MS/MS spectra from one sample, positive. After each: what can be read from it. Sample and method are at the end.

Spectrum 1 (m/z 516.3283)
Medium:
221.0972 320.2259
Strong:
220.0938 [C10H15NNaO3+] 319.2233 [C18H32NaO3+ loss of C10H15NO3] 516.3284 [C28H47NNaO6+ (precursor)]
Which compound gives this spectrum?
C28H47NNaO6+; most likely C28H47NO6 as [M+Na]+. No structure assigned. tR 353 s.

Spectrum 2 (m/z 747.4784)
Weak:
282.2785 300.2887 319.3029
Medium:
60.0445 231.1714 [C14H24NaO+] 318.2993 386.2371
Strong:
177.0518 [C8H10NaO3+] 385.2336 [C22H34NaO4+]
Which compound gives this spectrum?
Tentative composition C44H68NaO8+. Likely class: Prenol lipids. tR 352 s.

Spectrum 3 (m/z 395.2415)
Strong:
67.0542 [C5H7+] 69.0698 [C5H9+] 81.0697 [C6H9+] 85.0282 [C4H5O2+] 93.0697 [C7H9+] 95.0490 [C6H7O+] 95.0853 [C7H11+] 96.0442 101.0595 [C5H9O2+] 105.0696 [C8H9+] 107.0853 [C8H11+] 109.0646 [C7H9O+] 109.1010 [C8H13+] 117.0544 [C5H9O3+] 119.0853 [C9H11+] 121.1009 133.1010 [C10H13+] 135.1167 [C10H15+] 145.1009 [C11H13+] 147.1165 [C11H15+] 149.1322 [C11H17+] 159.1164 [C12H15+] 161.1321 [C12H17+] 187.1478 [C14H19+] 198.1122 201.1634 [C15H21+ loss of C7H14O6] 219.1740 [C15H23O+ loss of C7H12O5] 261.2207 [C18H29O+ loss of C4H6O5]
What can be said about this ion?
Tentative composition C22H35O6+. tR 351 s.

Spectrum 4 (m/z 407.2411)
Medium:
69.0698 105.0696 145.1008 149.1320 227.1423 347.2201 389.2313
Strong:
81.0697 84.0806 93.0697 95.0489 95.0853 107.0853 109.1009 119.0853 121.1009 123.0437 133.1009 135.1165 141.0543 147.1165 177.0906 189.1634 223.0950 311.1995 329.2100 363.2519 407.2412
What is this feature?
Precursor loses H2O to 389.2313, CO2 to 363.2519, C2H4O2 to 347.2201. Low-mass fragments fit 149.1320 C11H17+, 147.1165 C11H15+, 145.1008 C11H13+, 141.0543 C7H9O3+, 135.1165 C10H15+, 133.1009 C10H13+, 123.0437 C7H7O2+, 119.0853 C9H11+, 109.1009 C8H13+, 107.0853 C8H11+, 105.0696 C8H9+, 95.0853 C7H11+, 95.0489 C6H7O+, 93.0697 C7H9+, 84.0806 C5H10N+, 81.0697 C6H9+, 69.0698 C5H9+. Often a marker: 84.0806 (lysine or pipecolate immonium); isomers are possible. tR 354 s.

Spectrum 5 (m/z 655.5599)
Weak:
95.0853 270.2785 320.2572 [C20H34NO2+]
Medium:
282.2784 [C18H36NO+] 300.2888 [C18H38NO2+] 319.3025 338.2676 [C20H36NO3+]
Strong:
60.0445 [C2H6NO+] 318.2992 [C18H40NO3+]
Best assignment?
Tentative composition C38H75N2O6+. tR 353 s.

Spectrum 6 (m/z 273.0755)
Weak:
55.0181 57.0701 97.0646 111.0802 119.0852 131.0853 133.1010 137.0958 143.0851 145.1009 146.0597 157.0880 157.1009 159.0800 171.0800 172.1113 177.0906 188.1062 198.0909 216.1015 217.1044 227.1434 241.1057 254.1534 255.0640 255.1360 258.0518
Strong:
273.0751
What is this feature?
Tentative composition C15H13O5+. tR 358 s.

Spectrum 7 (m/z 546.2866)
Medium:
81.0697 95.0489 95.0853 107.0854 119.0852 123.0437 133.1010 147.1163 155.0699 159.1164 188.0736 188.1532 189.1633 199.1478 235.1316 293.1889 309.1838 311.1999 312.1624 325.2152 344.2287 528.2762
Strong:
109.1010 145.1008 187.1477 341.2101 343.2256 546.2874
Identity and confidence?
Candidate ion formulas, none certain: C30H44NO6S+ (96% of fragment height). Under C30H44NO6S+: fragments: 528.2762 C30H42NO5S+, 343.2256 C22H31O3+, 341.2101 C22H29O3+, 325.2152 C22H29O2+, 312.1624 C16H26NO3S+, 311.1999 C21H27O2+, 309.1838 C21H25O2+, 293.1889 C21H25O+, 235.1316 C14H19O3+, 199.1478 C15H19+, 189.1633 C14H21+, 188.0736 C8H14NO2S+, 187.1477 C14H19+, 159.1164 C12H15+, 155.0699 C8H11O3+, 147.1163 C11H15+, 145.1008 C11H13+, 133.1010 C10H13+, 123.0437 C7H7O2+, 119.0852 C9H11+, 109.1010 C8H13+, 107.0854 C8H11+, 95.0853 C7H11+, 95.0489 C6H7O+, 81.0697 C6H9+. tR 350 s.

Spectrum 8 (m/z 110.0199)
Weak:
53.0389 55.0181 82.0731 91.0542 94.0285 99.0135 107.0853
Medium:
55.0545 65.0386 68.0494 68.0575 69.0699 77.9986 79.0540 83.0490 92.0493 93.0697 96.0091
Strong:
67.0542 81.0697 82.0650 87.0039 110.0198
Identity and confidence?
Low-mass fragments fit 65.0386 C5H5+. tR 357 s.

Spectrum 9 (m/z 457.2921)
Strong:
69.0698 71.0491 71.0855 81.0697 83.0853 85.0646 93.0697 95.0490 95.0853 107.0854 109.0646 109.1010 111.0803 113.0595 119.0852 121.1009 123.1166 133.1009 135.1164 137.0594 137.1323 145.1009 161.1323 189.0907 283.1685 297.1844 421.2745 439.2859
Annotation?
Low-mass fragments fit 161.1323 C12H17+, 145.1009 C11H13+, 137.1323 C10H17+, 137.0594 C8H9O2+, 135.1164 C10H15+, 133.1009 C10H13+, 123.1166 C9H15+, 119.0852 C9H11+, 113.0595 C6H9O2+, 111.0803 C7H11O+, 109.1010 C8H13+, 109.0646 C7H9O+, 107.0854 C8H11+, 95.0853 C7H11+, 95.0490 C6H7O+, 93.0697 C7H9+, 85.0646 C5H9O+, 83.0853 C6H11+, 81.0697 C6H9+, 71.0855 C5H11+, 71.0491 C4H7O+, 69.0698 C5H9+. tR 351 s.

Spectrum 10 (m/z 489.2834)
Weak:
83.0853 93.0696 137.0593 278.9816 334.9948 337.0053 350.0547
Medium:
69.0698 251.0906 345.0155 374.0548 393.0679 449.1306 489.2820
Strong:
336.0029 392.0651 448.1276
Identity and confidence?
The ion is C28H41O7+. This scan alone may not settle the call. Much of the strong signal is not assigned to this ion. tR 352 s.

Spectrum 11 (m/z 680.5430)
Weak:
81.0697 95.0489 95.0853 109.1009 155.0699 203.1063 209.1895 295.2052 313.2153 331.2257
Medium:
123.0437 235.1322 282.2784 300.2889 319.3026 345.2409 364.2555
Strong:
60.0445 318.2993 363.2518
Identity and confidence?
Candidate ion formulas, none certain: C40H74NO7+ (91% of fragment height). If right, neutral C40H73NO7, [M+H]+. Under C40H74NO7+: fragments: 363.2518 C22H35O4+, 345.2409 C22H33O3+, 318.2993 C18H40NO3+, 313.2153 C21H29O2+, 300.2889 C18H38NO2+, 282.2784 C18H36NO+, 235.1322 C14H19O3+, 209.1895 C14H25O+, 155.0699 C8H11O3+, 123.0437 C7H7O2+, 109.1009 C8H13+, 81.0697 C6H9+, 60.0445 C2H6NO+. tR 352 s.

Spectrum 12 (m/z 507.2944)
Medium:
67.0542 [C5H7+] 83.0489 [C5H7O+] 95.0489 [C6H7O+] 107.0852 [C8H11+] 119.0853 [C9H11+] 125.0594 [C7H9O2+] 145.1008 [C11H13+] 147.1165 [C11H15+] 233.0802 [C13H13O4+] 439.2822 507.2992 [C28H43O8+ (precursor)]
Strong:
57.0700 [C4H9+] 69.0698 [C5H9+] 83.0853 [C6H11+] 85.0646 [C5H9O+] 93.0697 [C7H9+] 95.0853 [C7H11+] 113.0594 [C6H9O2+] 137.0594 [C8H9O2+] 143.0699 [C7H11O3+] 151.0749 [C9H11O2+] 169.0492 [C8H9O4+] 195.0648 [C10H11O4+] 251.0904 [C13H15O5+] 392.0650 448.1280 471.2707 489.2756
Which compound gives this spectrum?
C28H43O8+; most likely C28H42O8 as [M+H]+. No structure assigned. tR 353 s.

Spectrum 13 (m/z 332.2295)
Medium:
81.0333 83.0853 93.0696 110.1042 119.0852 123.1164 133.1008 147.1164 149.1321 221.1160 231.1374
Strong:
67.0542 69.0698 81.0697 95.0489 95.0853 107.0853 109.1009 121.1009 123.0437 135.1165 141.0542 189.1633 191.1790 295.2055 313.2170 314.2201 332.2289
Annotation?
The ion is C21H31O3+. The selected precursor is its M+1 isotope peak. tR 355 s.

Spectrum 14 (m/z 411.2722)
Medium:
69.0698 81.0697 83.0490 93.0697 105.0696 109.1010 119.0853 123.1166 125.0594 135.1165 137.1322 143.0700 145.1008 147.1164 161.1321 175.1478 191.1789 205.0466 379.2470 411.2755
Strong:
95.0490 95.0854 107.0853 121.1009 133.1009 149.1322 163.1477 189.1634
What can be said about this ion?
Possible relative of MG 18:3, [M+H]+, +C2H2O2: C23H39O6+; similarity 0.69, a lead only. Candidate ion formulas, none certain: C23H39O6+ (100% of fragment height). Under C23H39O6+: main product ions: 379.2470 C22H35O5+, 191.1789 C14H23+, 189.1634 C14H21+, 175.1478 C13H19+, 163.1477 C12H19+, 161.1321 C12H17+, 149.1322 C11H17+, 147.1164 C11H15+, 145.1008 C11H13+, 143.0700 C7H11O3+, 137.1322 C10H17+, 135.1165 C10H15+, 133.1009 C10H13+, 125.0594 C7H9O2+, 123.1166 C9H15+, 119.0853 C9H11+, 109.1010 C8H13+, 107.0853 C8H11+, 105.0696 C8H9+, 95.0854 C7H11+, 95.0490 C6H7O+, 93.0697 C7H9+, 83.0490 C5H7O+, 81.0697 C6H9+, 69.0698 C5H9+. Precursor loses CH4O to 379.2470. tR 355 s.

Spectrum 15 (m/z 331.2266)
Medium:
67.0542 [C5H7+] 69.0698 [C5H9+] 83.0853 [C6H11+] 93.0697 [C7H9+] 119.0853 [C9H11+] 123.1165 [C9H15+] 133.1009 [C10H13+ loss of C11H18O3] 147.1165 [C11H15+ loss of C10H16O3] 149.1321 [C11H17+ loss of C10H14O3] 203.1062 [C13H15O2+ loss of C8H16O] 213.1269 [C15H17O+ loss of C6H14O2] 221.1159 [C13H17O3+ loss of C8H14] 231.1374 [C15H19O2+ loss of C6H12O] 249.1479 [C15H21O3+ loss of C6H10]
Strong:
81.0697 [C6H9+] 95.0489 [C6H7O+] 95.0853 [C7H11+] 107.0853 [C8H11+] 109.1010 [C8H13+] 121.1009 123.0438 [C7H7O2+] 135.1165 [C10H15+ loss of C11H16O3] 141.0543 [C7H9O3+ loss of C14H22] 189.1634 [C14H21+ loss of C7H10O3] 191.1791 [C14H23+ loss of C7H8O3] 295.2053 [C21H27O+ loss of 2 H2O] 313.2170 331.2261 [C21H31O3+ (precursor)]
Best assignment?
C21H31O3+; most likely C21H30O3 as [M+H]+. No structure assigned. Likely class: Prenol lipids. tR 356 s.

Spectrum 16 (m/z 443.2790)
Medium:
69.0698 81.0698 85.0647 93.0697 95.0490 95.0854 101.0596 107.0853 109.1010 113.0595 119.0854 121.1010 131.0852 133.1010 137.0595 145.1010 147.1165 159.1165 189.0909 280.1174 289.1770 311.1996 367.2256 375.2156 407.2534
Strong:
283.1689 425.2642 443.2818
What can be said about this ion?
Precursor loses C5H8 to 375.2156. Low-mass fragments fit 159.1165 C12H15+, 147.1165 C11H15+, 145.1010 C11H13+, 137.0595 C8H9O2+, 133.1010 C10H13+, 131.0852 C10H11+, 119.0854 C9H11+, 113.0595 C6H9O2+, 109.1010 C8H13+, 107.0853 C8H11+, 101.0596 C5H9O2+, 95.0854 C7H11+, 95.0490 C6H7O+, 93.0697 C7H9+, 85.0647 C5H9O+, 81.0698 C6H9+, 69.0698 C5H9+. tR 358 s.

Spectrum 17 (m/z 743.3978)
Weak:
107.0490 [C7H7O+] 121.0645 [C8H9O+] 136.0751 [C8H10NO+] 178.0859 221.0996 282.2785 300.2886 319.3030 327.1690 355.1645 383.2185 385.2343 424.2298
Medium:
60.0445 [C2H6NO+] 165.1101 193.1050 235.1435 [C13H19N2O2+] 263.1385 [C14H19N2O3+] 318.2994 [C18H40NO3+] 392.0656 395.2318 [C24H31N2O3+] 448.1280 512.2746 [C28H38N3O6+]
Strong:
135.0802 [C9H11O+] 164.1066 [C10H14NO+] 192.1015 [C11H14NO2+] 220.0964 [C12H14NO3+] 423.2267 [C25H31N2O4+]
Which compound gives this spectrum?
Tentative composition C42H55N4O8+. tR 358 s.

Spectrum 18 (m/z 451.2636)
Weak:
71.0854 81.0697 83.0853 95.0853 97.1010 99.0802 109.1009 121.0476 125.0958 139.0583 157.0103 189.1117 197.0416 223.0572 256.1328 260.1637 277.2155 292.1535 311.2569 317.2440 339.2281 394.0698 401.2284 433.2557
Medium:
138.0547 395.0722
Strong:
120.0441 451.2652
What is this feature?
Tentative composition C23H40NaO7+. This scan alone may not settle the call. tR 355 s.

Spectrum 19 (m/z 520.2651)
Weak:
185.0766 246.1096 362.2078
Medium:
184.0729 [C10H11NNaO+] 366.2027 [C21H29NNaO3+ loss of C8H10O3] 381.2216
Strong:
380.2184 [C22H31NNaO3+ loss of C7H8O3] 520.2656 [C29H39NNaO6+ (precursor)]
What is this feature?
C29H39NNaO6+; most likely C29H39NO6 as [M+Na]+. No structure assigned. tR 354 s.

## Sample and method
Organism: Alternaria
MS platform: Q Exactive
Study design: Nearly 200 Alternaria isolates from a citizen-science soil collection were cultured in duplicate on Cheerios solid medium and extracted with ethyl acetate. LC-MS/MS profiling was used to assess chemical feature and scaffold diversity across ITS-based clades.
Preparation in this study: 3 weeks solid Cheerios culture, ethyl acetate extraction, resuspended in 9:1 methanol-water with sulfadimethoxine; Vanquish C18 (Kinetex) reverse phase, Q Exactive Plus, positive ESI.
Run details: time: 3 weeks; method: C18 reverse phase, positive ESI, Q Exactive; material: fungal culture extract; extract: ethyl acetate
Data set: Chemical and Genetic Fungal Diversity
MassIVE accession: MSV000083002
